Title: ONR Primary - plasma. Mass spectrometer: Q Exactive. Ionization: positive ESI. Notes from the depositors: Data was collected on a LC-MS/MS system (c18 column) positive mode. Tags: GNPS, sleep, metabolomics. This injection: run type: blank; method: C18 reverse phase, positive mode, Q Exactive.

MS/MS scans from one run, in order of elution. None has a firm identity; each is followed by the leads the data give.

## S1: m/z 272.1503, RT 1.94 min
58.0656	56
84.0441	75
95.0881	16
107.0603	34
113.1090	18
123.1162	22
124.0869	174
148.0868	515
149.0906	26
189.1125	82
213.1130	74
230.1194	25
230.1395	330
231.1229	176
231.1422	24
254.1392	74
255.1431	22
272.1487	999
Precursor loses H2O to 254.1392, C2H2O to 230.1395.

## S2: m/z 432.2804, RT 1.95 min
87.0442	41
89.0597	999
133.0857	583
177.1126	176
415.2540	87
Likely Nonaethylene glycol, OCCOCCOCCOCCOCCOCCOCCOCCOCCO (C18H38O10, [M+NH4]+). Likely class: Organooxygen compounds. Estimated probability 0.88.
Ranked candidates for C18H38O10 [M+NH4]+: Nonaethylene glycol, OCCOCCOCCOCCOCCOCCOCCOCCOCCO: 0.88 | something else: 0.12
Peaks: m/z 87.0442 C4H7O2+ | m/z 89.0597 C4H9O2+ from *CCOCCO | m/z 133.0857 C6H13O3+ from *CCOCCOCCO | m/z 177.1126 C8H17O4+ from *CCOCCOCCOCCO | m/z 415.2540 C18H39O10+ (NH3 lost)

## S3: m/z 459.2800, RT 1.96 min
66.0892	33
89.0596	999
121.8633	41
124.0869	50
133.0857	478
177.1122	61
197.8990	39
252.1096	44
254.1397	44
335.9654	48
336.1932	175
Likely decaethylene glycol, OCCOCCOCCOCCOCCOCCOCCOCCOCCOCCO (C20H42O11, [M+H]+). Likely class: Organooxygen compounds. Estimated probability 0.88.
Ranked candidates for C20H42O11 [M+H]+: decaethylene glycol, OCCOCCOCCOCCOCCOCCOCCOCCOCCOCCO: 0.88 | something else: 0.12
Peaks: m/z 89.0596 C4H9O2+ from *CCOCCO | m/z 133.0857 C6H13O3+ from *CCOCCOCCO | m/z 177.1122 C8H17O4+ from *CCOCCOCCOCCO

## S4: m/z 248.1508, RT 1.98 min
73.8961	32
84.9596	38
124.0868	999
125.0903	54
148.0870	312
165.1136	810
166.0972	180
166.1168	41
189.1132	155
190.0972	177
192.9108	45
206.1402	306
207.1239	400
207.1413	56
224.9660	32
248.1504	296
Precursor loses C2H2O to 206.1402.

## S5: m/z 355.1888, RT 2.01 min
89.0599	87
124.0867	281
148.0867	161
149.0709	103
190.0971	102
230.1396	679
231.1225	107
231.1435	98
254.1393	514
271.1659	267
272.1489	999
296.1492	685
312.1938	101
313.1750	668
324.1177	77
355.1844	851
No confident match or formula.

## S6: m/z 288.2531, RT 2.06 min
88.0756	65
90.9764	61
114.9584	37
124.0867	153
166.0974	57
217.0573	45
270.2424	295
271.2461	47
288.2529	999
C16H34NO3+; most likely C16H33NO3 as [M+H]+. No structure assigned.

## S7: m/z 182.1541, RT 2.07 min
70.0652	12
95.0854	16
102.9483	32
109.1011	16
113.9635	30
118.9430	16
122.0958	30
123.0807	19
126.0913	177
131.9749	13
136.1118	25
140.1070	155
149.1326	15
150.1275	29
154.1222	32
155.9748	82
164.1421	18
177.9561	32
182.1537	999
C11H20NO+; most likely C11H19NO as [M+H]+. No structure assigned. Estimated probability 0.84.
Peaks: m/z 70.0652 C4H8N+ | m/z 95.0854 C7H11+ (C4H9NO lost) | m/z 109.1011 C8H13+ (C3H7NO lost) | m/z 122.0958 C8H12N+ (C3H8O lost) | m/z 123.0807 C8H11O+ (C3H9N lost) | m/z 126.0913 C7H12NO+ (C4H8 lost) | m/z 136.1118 C9H14N+ (C2H6O lost) | m/z 140.1070 C8H14NO+ (C3H6 lost) | m/z 150.1275 C10H16N+ (CH4O lost) | m/z 154.1222 C9H16NO+ (C2H4 lost) | m/z 182.1537 C11H20NO+ precursor

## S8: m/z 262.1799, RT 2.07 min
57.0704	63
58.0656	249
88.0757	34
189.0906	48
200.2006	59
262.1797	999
The ion is C16H24NO2+. Estimated probability 0.98.
Ranked candidates for C16H25NO3 [M+H-H2O]+: Axomadol, COc1cccc(C2(O)CC(O)CCC2CN(C)C)c1: 0.30 | something else: 0.70
Peaks: m/z 57.0704 C4H9+ | m/z 58.0656 C3H8N+ | m/z 88.0757 C4H10NO+ | m/z 189.0906 C12H13O2+ (C4H11N lost) | m/z 262.1797 C16H24NO2+ precursor

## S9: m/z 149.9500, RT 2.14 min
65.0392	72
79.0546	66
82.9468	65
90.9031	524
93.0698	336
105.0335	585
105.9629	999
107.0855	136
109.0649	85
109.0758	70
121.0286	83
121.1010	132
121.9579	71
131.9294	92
Not annotated.

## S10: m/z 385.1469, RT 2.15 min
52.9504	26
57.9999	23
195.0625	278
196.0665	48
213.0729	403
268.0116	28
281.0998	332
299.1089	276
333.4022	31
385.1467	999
Likely CC(O)CC(=O)OC(C)CC(=O)OC(C)CC(=O)OC(C)CC(=O)O (C16H26O9, [M+Na]+). Likely class: Carboxylic acids and derivatives. Estimated probability 0.78.
Ranked candidates for C16H26O9 [M+Na]+: CC(O)CC(=O)OC(C)CC(=O)OC(C)CC(=O)OC(C)CC(=O)O: 0.78 | something else: 0.22
Peaks: m/z 195.0625 C8H12NaO4+ | m/z 213.0729 C8H14NaO5+ | m/z 281.0998 C12H18NaO6+ | m/z 299.1089 C12H20NaO7+ (C4H6O2 lost) | m/z 385.1467 C16H26NaO9+ precursor

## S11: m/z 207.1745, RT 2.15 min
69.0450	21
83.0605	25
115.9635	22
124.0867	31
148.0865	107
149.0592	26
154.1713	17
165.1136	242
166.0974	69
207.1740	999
No confident match or formula.

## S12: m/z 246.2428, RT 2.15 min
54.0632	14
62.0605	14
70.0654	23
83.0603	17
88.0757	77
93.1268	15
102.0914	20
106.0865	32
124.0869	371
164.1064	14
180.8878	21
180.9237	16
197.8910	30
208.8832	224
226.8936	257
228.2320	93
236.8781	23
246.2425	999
Tentative composition C14H32NO2+.

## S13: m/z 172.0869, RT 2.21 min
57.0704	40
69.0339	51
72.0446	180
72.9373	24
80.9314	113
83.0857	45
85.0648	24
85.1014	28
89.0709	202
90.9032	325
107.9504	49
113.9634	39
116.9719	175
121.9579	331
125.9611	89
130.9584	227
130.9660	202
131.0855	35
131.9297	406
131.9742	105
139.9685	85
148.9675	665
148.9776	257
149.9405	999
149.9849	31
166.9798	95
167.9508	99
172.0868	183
No annotation.

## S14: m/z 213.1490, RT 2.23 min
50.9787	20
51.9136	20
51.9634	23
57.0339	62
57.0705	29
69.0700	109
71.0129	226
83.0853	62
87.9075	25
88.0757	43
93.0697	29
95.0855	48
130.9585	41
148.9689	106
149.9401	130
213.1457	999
No annotation.

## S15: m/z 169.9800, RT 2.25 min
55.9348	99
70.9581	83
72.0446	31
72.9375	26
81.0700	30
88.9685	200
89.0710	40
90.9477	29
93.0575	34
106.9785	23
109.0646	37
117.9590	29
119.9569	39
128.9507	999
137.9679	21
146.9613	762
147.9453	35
Likely inorganic or metal-containing ion. Estimated probability 0.80.
